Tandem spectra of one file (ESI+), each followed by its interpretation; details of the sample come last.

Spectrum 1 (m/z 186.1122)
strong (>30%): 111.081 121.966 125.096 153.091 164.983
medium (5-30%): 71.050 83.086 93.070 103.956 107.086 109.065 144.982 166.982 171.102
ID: Best ion formula, uncertain: C9H16NO3+. This scan alone may not settle the call. Elutes at 115 s.

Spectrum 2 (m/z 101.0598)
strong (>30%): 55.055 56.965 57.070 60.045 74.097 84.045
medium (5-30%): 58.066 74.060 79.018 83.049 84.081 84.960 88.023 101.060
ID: Mass differences fit H2O to 83.049, CO2 to 57.070, CH2O2 to 55.055. By mass alone: 83.049 C5H7O+, 60.045 C2H6NO+, 57.070 C4H9+, 55.055 C4H7+. Formula: undetermined. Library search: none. Elutes at 68 s.

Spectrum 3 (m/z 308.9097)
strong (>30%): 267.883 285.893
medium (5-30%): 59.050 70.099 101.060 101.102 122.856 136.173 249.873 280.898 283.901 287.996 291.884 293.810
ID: Mass differences fit NH3 to 291.884. By mass alone: 101.060 C5H9O2+, 59.050 C3H7O+. Formula: undetermined. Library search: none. Elutes at 105 s.

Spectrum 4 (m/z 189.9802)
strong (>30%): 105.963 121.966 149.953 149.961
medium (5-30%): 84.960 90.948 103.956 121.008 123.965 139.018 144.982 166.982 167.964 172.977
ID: Reads as inorganic or metal-containing ion. Confidence 0.80. Elutes at 87 s.

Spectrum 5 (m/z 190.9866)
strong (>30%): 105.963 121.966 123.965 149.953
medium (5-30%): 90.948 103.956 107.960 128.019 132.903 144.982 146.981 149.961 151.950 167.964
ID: Reads as inorganic or metal-containing ion. Confidence 0.80. Elutes at 101 s.

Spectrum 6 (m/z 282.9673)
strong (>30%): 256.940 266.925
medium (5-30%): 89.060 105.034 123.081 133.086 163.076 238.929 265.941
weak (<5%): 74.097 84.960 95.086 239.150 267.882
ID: Mass differences fit NH3 to 265.941. Formula: undetermined. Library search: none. Elutes at 105 s.

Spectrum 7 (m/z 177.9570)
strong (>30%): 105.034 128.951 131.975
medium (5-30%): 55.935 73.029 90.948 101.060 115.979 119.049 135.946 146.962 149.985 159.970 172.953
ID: Reads as inorganic or metal-containing ion. Confidence 0.80. Elutes at 59 s.

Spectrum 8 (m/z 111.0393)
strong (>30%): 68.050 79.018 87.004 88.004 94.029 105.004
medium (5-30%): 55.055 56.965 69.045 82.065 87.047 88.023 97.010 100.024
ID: Formula: undetermined. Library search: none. Elutes at 62 s.

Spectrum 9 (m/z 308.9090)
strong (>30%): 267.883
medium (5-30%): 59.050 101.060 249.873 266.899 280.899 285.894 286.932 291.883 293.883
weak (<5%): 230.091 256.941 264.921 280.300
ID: By mass alone: 101.060 C5H9O2+, 59.050 C3H7O+. Formula: undetermined. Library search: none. Elutes at 58 s.

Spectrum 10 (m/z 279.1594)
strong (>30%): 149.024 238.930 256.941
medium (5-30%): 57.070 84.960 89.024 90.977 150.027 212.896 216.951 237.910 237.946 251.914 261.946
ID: Likely formula C16H22O4 ([M+H]+, ion C16H23O4+). Some main peaks are unassigned, so the spectrum may be mixed. Elutes at 81 s.

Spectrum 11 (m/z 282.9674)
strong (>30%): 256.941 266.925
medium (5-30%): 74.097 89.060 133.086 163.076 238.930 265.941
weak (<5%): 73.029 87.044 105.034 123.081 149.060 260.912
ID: Mass differences fit NH3 to 265.941. By mass alone: 74.097 C4H12N+. Formula: undetermined. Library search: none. Elutes at 57 s.

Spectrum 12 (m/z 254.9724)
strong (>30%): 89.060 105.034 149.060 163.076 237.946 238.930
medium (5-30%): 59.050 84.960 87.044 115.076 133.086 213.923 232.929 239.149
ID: Mass differences fit NH3 to 237.946. Formula: undetermined. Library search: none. Elutes at 108 s.

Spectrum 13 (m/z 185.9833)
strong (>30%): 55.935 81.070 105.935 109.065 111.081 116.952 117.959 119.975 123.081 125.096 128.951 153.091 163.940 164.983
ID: Formula: undetermined. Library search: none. Elutes at 115 s.

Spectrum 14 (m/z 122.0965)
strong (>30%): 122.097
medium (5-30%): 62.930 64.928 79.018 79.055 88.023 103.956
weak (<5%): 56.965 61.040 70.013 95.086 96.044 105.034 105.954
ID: Best ion formula, uncertain: C8H12N+. This spectrum alone may not be enough to confirm it. Elutes at 114 s.

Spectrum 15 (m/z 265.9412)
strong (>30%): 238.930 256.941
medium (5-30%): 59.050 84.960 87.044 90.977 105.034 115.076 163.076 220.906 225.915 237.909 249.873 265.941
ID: Mass differences fit HCN to 238.930. By mass alone: 59.050 C3H7O+. Formula: undetermined. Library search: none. Elutes at 76 s.

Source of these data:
Mass spectrometer: Q Exactive
Study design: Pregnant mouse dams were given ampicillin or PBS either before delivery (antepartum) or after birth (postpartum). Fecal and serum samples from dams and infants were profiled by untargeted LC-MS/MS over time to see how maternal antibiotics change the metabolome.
Sample metadata: method: C18 positive mode DDA Q Exactive; run type: blank
Study: Maternal Infant Mouse Antibiotics
Tags: antibiotics, milk
Accession: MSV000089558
